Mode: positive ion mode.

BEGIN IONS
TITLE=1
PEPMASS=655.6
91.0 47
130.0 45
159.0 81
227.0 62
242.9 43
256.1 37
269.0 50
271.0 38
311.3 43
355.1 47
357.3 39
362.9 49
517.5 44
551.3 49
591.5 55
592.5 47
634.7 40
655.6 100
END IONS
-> Reads as inorganic or metal-containing ion. Confidence 0.65. RT 12.4 min.

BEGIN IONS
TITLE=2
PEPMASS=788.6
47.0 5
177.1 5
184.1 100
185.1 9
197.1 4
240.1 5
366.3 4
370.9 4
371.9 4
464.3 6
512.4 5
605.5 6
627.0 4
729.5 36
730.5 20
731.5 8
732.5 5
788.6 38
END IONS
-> Best ion formula, uncertain: C44H80NNaO7P+. Another ion of the same compound would help confirm this. Confidence 0.63. RT 7.1 min.

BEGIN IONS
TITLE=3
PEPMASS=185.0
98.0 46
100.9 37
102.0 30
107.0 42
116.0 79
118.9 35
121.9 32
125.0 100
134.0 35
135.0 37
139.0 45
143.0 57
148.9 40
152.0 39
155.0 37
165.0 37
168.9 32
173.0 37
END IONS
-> Reads as inorganic or metal-containing ion. Confidence 0.65. RT 4.0 min.

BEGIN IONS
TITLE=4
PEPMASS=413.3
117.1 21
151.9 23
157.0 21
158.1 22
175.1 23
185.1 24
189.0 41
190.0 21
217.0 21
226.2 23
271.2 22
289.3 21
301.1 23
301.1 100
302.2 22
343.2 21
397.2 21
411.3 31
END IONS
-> Best ion formula, uncertain: C24H38NaO4+. A better scan would help confirm this. RT 8.9 min.

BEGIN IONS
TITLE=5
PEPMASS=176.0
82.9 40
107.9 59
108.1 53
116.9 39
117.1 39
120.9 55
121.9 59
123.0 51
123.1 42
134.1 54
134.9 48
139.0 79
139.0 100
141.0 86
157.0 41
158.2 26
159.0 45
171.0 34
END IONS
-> Reads as inorganic or metal-containing ion. Confidence 0.65. RT 5.5 min.

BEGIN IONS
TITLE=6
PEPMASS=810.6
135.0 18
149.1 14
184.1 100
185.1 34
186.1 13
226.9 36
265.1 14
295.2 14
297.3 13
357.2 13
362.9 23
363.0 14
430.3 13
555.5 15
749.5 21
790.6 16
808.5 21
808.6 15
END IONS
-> C46H85NO8P+; most likely C46H84NO8P as [M+H]+. No structure assigned. RT 10.1 min.

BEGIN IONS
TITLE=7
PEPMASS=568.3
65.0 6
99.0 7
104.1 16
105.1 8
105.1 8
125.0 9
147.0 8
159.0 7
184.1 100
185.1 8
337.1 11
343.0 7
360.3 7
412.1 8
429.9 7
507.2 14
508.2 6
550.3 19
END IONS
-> A weak lead: LPC 22:6, C30H50NO7P, [M+H]+. Confidence 0.58. RT 5.8 min.

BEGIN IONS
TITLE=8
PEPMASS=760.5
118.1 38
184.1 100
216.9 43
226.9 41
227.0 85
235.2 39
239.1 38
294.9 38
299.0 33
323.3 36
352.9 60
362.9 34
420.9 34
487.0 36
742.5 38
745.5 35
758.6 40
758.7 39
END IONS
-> A weak lead: PC 36:6, C44H76NO8P, [M+H-H2O]+. RT 12.2 min.

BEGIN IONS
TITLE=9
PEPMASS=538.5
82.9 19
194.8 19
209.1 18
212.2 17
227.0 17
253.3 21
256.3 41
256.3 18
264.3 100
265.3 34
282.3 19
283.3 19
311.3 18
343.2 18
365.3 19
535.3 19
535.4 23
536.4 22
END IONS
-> A weak lead: Cer 34:1;O2, C34H67NO3, [M+H]+. RT 10.9 min.

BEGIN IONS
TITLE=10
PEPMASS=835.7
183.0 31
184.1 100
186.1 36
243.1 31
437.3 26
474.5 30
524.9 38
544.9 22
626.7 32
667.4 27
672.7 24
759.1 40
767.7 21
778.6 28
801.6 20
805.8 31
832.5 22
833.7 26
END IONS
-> Best ion formula, uncertain: C46H96N2O8P+. RT 13.4 min.

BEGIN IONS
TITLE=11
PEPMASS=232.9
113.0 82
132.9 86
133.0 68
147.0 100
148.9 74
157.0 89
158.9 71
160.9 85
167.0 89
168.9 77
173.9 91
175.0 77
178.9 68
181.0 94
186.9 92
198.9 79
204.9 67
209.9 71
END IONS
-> Reads as inorganic or metal-containing ion. Confidence 0.65. RT 13.6 min.

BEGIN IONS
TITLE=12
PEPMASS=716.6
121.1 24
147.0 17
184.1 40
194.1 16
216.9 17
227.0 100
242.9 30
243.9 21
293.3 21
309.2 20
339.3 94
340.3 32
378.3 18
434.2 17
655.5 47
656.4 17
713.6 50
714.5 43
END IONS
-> Best ion formula, uncertain: C40H79NO7P+. A better scan would help confirm this. RT 12.9 min.

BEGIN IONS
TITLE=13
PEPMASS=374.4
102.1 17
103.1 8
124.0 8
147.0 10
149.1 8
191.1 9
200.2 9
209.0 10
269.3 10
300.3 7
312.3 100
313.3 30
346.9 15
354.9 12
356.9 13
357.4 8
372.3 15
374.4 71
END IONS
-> Best ion formula, uncertain: C22H48NO3+. A better scan would help confirm this. Confidence 0.52. RT 5.6 min.
Ranked candidates for C22H47NO3 [M+H]+: 2-[hexadecyl-[2-(2-hydroxyethoxy)ethyl]amino]ethanol, CCCCCCCCCCCCCCCCN(CCO)CCOCCO: 31%; none of these: 69%

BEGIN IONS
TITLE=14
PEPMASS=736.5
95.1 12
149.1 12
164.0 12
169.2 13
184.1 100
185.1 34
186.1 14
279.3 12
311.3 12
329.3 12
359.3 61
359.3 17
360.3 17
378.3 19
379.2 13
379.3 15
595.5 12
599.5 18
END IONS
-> Best ion formula, uncertain: C42H75NO7P+. Confidence 0.58. RT 7.0 min.

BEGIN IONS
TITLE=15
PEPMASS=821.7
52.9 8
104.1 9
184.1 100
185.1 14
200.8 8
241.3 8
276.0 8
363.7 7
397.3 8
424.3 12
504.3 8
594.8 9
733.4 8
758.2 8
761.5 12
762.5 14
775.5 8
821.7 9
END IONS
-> A weak lead: PC 37:0, C45H90NO8P, [M+NH4]+. Confidence 0.51. RT 7.1 min.

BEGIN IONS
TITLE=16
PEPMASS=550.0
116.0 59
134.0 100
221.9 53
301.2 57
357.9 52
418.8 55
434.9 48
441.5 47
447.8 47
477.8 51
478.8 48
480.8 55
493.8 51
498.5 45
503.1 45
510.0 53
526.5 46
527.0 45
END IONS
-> Reads as inorganic or metal-containing ion. Confidence 0.65. RT 13.5 min.

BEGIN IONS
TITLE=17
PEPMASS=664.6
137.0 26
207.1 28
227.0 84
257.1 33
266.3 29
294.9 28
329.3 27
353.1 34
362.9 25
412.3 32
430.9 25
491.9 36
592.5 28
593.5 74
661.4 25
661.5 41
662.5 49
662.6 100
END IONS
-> Reads as inorganic or metal-containing ion. Confidence 0.65. RT 12.4 min.

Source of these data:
Source given for the study: Bryozoan and Tunicates
Acquired on: maXis
Preparation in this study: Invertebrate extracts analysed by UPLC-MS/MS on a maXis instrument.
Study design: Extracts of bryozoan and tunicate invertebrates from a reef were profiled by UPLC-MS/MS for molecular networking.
Method: UPLC-MS/MS, maXis
Material: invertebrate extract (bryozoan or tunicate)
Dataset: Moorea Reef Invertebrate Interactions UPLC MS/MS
Keywords: SILAC, Yeast
Repository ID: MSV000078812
